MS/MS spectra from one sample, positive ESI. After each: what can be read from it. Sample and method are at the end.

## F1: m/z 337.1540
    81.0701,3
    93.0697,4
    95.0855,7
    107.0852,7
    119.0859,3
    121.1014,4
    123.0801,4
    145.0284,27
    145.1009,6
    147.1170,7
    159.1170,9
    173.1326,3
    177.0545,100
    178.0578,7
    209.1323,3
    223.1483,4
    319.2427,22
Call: Tentatively COc1cc(C=CC(=O)NCCc2c[nH]c3ccccc23)ccc1O (C20H20N2O3, [M+H]+). RT = 4.5 min.
Peaks:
- 177.0545 = C10H9O3+
- 159.1170 = C12H15+
- 147.1170 = C11H15+
- 145.1009 = C11H13+
- 145.0284 = C9H5O2+
- 107.0852 = C8H11+
- 95.0855 = C7H11+
Possible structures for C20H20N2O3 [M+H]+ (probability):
- COc1cc(C=CC(=O)NCCc2c[nH]c3ccccc23)ccc1O: 0.56
- something else: 0.44

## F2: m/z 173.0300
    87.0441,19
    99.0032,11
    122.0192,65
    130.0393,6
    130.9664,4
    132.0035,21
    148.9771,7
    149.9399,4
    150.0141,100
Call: Formula: undetermined. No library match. RT = 4.5 min

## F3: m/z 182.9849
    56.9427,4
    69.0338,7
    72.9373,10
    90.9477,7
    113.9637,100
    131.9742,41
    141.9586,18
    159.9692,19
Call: Likely inorganic or metal-containing ion. RT = 4.4 min

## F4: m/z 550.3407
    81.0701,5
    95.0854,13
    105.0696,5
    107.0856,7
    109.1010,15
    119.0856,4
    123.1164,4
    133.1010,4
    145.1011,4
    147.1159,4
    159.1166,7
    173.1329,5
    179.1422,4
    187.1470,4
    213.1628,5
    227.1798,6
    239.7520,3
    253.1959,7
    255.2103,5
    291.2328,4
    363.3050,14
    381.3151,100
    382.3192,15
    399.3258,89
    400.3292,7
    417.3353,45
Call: Ion C27H52NO8S+, likely [M+NH4]+ of C27H48O8S; structure open. RT = 4.5 min

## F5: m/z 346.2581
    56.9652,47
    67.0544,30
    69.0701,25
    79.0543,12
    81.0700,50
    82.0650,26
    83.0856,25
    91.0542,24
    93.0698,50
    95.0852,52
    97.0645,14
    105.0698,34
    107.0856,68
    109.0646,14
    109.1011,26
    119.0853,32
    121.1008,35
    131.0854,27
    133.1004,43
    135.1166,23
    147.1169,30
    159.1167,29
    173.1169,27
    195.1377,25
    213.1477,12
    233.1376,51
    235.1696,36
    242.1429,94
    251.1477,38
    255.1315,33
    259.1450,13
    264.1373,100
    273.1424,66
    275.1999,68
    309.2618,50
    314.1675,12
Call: Composition C18H36NO5+; not identified further. RT = 4.2 min.
Peaks:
- 275.1999 = C18H27O2+ (loss of H9NO3)
- 235.1696 = C15H23O2+
- 233.1376 = C11H21O5+
- 213.1477 = C12H21O3+
- 173.1169 = C9H17O3+
- 159.1167 = C12H15+
- 147.1169 = C11H15+
- 135.1166 = C10H15+
- 133.1004 = C10H13+
- 131.0854 = C10H11+
- 121.1008 = C9H13+
- 119.0853 = C9H11+
- 109.1011 = C8H13+
- 109.0646 = C7H9O+
- 107.0856 = C8H11+
- 105.0698 = C8H9+
- 97.0645 = C6H9O+
- 95.0852 = C7H11+
- 93.0698 = C7H9+
- 91.0542 = C7H7+
- 83.0856 = C6H11+
- 81.0700 = C6H9+
- 79.0543 = C6H7+
- 69.0701 = C5H9+
- 67.0544 = C5H7+

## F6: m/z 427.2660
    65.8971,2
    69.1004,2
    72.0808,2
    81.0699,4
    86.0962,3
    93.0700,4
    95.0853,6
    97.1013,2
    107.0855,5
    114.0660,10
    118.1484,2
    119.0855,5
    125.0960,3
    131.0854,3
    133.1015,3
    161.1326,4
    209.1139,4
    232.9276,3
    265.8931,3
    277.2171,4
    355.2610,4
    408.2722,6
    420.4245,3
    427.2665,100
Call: By mass alone: 161.1326 C12H17+, 133.1015 C10H13+, 131.0854 C10H11+, 125.0960 C8H13O+, 119.0855 C9H11+, 114.0660 C4H8N3O+, 107.0855 C8H11+, 97.1013 C7H13+, 95.0853 C7H11+, 93.0700 C7H9+, 86.0962 C5H12N+, 81.0699 C6H9+, 72.0808 C4H10N+. Formula: undetermined. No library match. RT = 4.4 min

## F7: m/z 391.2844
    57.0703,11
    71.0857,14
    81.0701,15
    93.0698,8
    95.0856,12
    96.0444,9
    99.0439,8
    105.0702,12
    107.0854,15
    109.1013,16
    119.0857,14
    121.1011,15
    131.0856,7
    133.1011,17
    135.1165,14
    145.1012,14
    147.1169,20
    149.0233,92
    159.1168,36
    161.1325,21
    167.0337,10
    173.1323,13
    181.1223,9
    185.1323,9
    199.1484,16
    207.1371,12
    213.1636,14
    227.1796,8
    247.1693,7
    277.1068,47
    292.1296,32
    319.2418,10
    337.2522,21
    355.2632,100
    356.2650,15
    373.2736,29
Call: Ion C24H39O4+, likely [M+H]+ of C24H38O4; structure open. Class: Steroids and steroid derivatives. RT = 4.5 min.
Peaks:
- 373.2736 = C24H37O3+ (loss of H2O)
- 355.2632 = C24H35O2+ (loss of 2 H2O)
- 337.2522 = C24H33O+ (loss of 3 H2O)
- 319.2418 = C24H31+ (loss of H8O4)
- 247.1693 = C16H23O2+
- 227.1796 = C17H23+
- 213.1636 = C16H21+
- 207.1371 = C13H19O2+
- 199.1484 = C15H19+
- 185.1323 = C14H17+
- 181.1223 = C11H17O2+
- 173.1323 = C13H17+
- 167.0337 = C8H7O4+
- 161.1325 = C12H17+
- 159.1168 = C12H15+
- 149.0233 = C8H5O3+
- 147.1169 = C11H15+
- 145.1012 = C11H13+
- 135.1165 = C10H15+
- 133.1011 = C10H13+
- 131.0856 = C10H11+
- 121.1011 = C9H13+
- 119.0857 = C9H11+
- 109.1013 = C8H13+
- 107.0854 = C8H11+
- 105.0702 = C8H9+
- 99.0439 = C5H7O2+
- 95.0856 = C7H11+
- 93.0698 = C7H9+
- 81.0701 = C6H9+
- 71.0857 = C5H11+
- 57.0703 = C4H9+
Possible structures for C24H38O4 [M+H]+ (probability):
- CC(CCC(=O)O)C1CCC2C3CC(=O)C4CC(O)CCC4(C)C3CCC12C: 0.09
- 3beta,7beta-Dihydroxychol-5-en-24-oic Acid, CC(CCC(=O)O)C1CCC2C3C(O)C=C4CC(O)CCC4(C)C3CCC12C: 0.05
- something else: 0.86

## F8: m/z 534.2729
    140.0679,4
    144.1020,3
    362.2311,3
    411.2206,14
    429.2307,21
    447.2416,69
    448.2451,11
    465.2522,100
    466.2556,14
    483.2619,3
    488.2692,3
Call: Tentative formulas, best first: C25H44NO9S+ 0.50. Top candidate: [M+H]+ of C25H43NO9S. If C25H44NO9S+: assigned ions: 465.2522 C22H41O8S+, 447.2416 C22H39O7S+, 429.2307 C22H37O6S+, 411.2206 C22H35O5S+. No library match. RT = 4.5 min

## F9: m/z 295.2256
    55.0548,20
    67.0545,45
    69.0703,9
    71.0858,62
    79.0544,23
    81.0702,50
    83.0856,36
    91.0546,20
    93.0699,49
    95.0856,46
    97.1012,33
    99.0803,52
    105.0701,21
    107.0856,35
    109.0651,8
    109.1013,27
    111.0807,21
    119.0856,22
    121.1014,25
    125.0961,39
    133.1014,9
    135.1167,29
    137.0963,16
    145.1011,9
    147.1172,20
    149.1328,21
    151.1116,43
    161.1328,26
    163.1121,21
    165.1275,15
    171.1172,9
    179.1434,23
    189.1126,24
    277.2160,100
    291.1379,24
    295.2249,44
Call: Ion C18H31O3+, likely [M+H]+ of C18H30O3; structure open. Class: Fatty Acyls. RT = 4.4 min.
Peaks:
- 295.2249 = precursor
- 277.2160 = C18H29O2+ (loss of H2O)
- 179.1434 = C12H19O+
- 165.1275 = C11H17O+
- 163.1121 = C11H15O+
- 161.1328 = C12H17+
- 151.1116 = C10H15O+
- 149.1328 = C11H17+
- 147.1172 = C11H15+
- 145.1011 = C11H13+
- 137.0963 = C9H13O+
- 135.1167 = C10H15+
- 133.1014 = C10H13+
- 125.0961 = C8H13O+
- 121.1014 = C9H13+
- 119.0856 = C9H11+
- 111.0807 = C7H11O+
- 109.1013 = C8H13+
- 109.0651 = C7H9O+
- 107.0856 = C8H11+
- 105.0701 = C8H9+
- 99.0803 = C6H11O+
- 97.1012 = C7H13+
- 95.0856 = C7H11+
- 93.0699 = C7H9+
- 91.0546 = C7H7+
- 83.0856 = C6H11+
- 81.0702 = C6H9+
- 79.0544 = C6H7+
- 71.0858 = C5H11+
- 69.0703 = C5H9+
- 67.0545 = C5H7+
- 55.0548 = C4H7+

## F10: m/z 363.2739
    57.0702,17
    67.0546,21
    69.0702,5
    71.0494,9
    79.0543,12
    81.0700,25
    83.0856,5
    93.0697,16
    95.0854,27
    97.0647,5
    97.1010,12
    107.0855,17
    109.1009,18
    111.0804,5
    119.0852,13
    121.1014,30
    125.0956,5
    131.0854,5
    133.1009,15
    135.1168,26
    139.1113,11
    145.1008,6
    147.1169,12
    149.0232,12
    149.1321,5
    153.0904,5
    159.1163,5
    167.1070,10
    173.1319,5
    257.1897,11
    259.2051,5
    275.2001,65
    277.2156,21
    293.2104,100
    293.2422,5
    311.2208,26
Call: Ion formula probably C19H39O6+. RT = 4.3 min.
Peaks:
- 311.2208 = C18H31O4+ (loss of CH8O2)
- 293.2104 = C18H29O3+ (loss of CH10O3)
- 277.2156 = C18H29O2+ (loss of CH10O4)
- 275.2001 = C18H27O2+ (loss of CH12O4)
- 259.2051 = C18H27O+
- 173.1319 = C13H17+
- 167.1070 = C10H15O2+
- 159.1163 = C12H15+
- 153.0904 = C9H13O2+
- 149.1321 = C11H17+
- 147.1169 = C11H15+
- 145.1008 = C11H13+
- 139.1113 = C9H15O+
- 135.1168 = C10H15+
- 133.1009 = C10H13+
- 131.0854 = C10H11+
- 125.0956 = C8H13O+
- 121.1014 = C9H13+
- 119.0852 = C9H11+
- 111.0804 = C7H11O+
- 109.1009 = C8H13+
- 107.0855 = C8H11+
- 97.1010 = C7H13+
- 97.0647 = C6H9O+
- 95.0854 = C7H11+
- 93.0697 = C7H9+
- 83.0856 = C6H11+
- 81.0700 = C6H9+
- 79.0543 = C6H7+
- 71.0494 = C4H7O+
- 69.0702 = C5H9+
- 67.0546 = C5H7+
- 57.0702 = C4H9+

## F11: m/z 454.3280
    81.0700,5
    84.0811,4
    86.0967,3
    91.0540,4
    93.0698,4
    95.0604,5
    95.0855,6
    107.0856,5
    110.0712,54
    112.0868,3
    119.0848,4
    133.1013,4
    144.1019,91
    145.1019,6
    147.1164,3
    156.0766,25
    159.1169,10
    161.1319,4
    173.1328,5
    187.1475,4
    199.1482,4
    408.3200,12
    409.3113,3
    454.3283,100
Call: Tentative formulas, best first: C24H44N3O5+ 0.59. Top candidate: [M+H]+ of C24H43N3O5. If C24H44N3O5+: main product ions: 408.3200 C23H42N3O3+, 199.1482 C15H19+, 187.1475 C14H19+, 173.1328 C13H17+, 159.1169 C12H15+, 156.0766 C6H10N3O2+, 145.1019 C11H13+, 144.1019 C7H14NO2+, 110.0712 C5H8N3+, 107.0856 C8H11+, 95.0855 C7H11+, 95.0604 C5H7N2+, 93.0698 C7H9+, 84.0811 C5H10N+, 81.0700 C6H9+. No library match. RT = 4.3 min

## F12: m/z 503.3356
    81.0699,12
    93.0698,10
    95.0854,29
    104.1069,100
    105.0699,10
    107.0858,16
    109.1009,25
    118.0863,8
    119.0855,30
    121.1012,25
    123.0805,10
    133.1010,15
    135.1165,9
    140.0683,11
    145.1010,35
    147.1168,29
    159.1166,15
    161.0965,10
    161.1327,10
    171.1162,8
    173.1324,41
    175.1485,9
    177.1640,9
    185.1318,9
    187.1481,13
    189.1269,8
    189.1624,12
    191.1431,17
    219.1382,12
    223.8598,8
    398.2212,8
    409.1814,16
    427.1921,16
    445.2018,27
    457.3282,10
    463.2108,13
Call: Composition C30H47O6+; not identified further. RT = 4.5 min.
Peaks:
- 219.1382 = C14H19O2+
- 191.1431 = C13H19O+
- 189.1269 = C13H17O+
- 187.1481 = C14H19+
- 185.1318 = C14H17+
- 177.1640 = C13H21+
- 175.1485 = C13H19+
- 173.1324 = C13H17+
- 171.1162 = C13H15+
- 161.1327 = C12H17+
- 161.0965 = C11H13O+
- 159.1166 = C12H15+
- 147.1168 = C11H15+
- 145.1010 = C11H13+
- 135.1165 = C10H15+
- 133.1010 = C10H13+
- 123.0805 = C8H11O+
- 121.1012 = C9H13+
- 119.0855 = C9H11+
- 109.1009 = C8H13+
- 107.0858 = C8H11+
- 105.0699 = C8H9+
- 95.0854 = C7H11+
- 93.0698 = C7H9+
- 81.0699 = C6H9+

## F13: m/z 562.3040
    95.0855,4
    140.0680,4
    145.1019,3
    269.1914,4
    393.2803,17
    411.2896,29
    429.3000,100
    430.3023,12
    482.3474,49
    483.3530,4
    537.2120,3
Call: Composition C27H48NO9S+; not identified further. A better scan would help confirm this. RT = 4.4 min

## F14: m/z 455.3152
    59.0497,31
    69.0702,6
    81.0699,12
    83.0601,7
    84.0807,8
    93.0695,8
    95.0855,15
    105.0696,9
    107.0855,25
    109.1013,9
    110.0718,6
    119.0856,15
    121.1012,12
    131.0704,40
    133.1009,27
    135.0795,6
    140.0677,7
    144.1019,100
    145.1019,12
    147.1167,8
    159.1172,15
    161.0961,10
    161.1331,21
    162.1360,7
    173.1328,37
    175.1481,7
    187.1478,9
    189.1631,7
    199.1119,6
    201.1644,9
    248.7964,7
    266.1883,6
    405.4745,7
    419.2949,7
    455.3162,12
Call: Composition C29H43O4+; not identified further. RT = 4.3 min.
Peaks:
- 455.3162 = precursor
- 419.2949 = C29H39O2+ (loss of 2 H2O)
- 201.1644 = C15H21+
- 199.1119 = C14H15O+
- 189.1631 = C14H21+
- 187.1478 = C14H19+
- 175.1481 = C13H19+
- 173.1328 = C13H17+
- 161.1331 = C12H17+
- 161.0961 = C11H13O+
- 159.1172 = C12H15+
- 147.1167 = C11H15+
- 145.1019 = C11H13+
- 135.0795 = C9H11O+
- 133.1009 = C10H13+
- 131.0704 = C6H11O3+
- 121.1012 = C9H13+
- 119.0856 = C9H11+
- 109.1013 = C8H13+
- 107.0855 = C8H11+
- 105.0696 = C8H9+
- 95.0855 = C7H11+
- 93.0695 = C7H9+
- 81.0699 = C6H9+
- 69.0702 = C5H9+
- 59.0497 = C3H7O+

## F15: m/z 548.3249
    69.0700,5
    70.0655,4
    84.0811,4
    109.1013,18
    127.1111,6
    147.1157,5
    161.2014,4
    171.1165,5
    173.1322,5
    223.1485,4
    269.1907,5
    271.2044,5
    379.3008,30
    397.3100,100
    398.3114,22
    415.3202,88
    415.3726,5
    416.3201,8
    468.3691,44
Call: Composition C27H50NO8S+; not identified further. RT = 4.4 min

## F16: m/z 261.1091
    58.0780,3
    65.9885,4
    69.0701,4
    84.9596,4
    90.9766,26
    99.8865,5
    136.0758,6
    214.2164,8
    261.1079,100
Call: By mass alone: 69.0701 C5H9+. Formula: undetermined. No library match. RT = 4.4 min

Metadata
Source: Mus musculus
MS platform: Q Exactive
Preparation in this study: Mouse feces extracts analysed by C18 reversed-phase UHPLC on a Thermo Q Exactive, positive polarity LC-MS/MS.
This injection: genotype: wild type; material: feces; medium: normal chow diet
Dataset: SEED - Fpr1
Keywords: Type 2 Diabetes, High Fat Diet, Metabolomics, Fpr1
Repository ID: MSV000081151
